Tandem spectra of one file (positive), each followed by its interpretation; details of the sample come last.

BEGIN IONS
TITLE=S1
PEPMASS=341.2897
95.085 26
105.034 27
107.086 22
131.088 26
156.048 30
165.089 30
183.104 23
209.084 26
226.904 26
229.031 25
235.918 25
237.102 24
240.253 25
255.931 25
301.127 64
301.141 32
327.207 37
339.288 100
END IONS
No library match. No confident formula. Small ions: 107.086 C8H11+. RT 14.9 min.

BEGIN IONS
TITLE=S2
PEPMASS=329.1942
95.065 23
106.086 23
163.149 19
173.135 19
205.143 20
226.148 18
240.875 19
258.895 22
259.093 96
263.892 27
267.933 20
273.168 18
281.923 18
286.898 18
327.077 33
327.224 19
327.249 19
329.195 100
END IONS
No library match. No confident formula. Small ions: 163.149 C12H19+, 106.086 C4H12NO2+. RT 14.9 min.

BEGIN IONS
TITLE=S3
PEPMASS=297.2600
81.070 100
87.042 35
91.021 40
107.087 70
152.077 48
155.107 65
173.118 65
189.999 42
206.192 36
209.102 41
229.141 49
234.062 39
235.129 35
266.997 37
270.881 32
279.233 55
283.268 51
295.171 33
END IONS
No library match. No confident formula. Precursor loses C3H9NO2 to 206.192. Small ions: 107.087 C8H11+. RT 14.9 min.
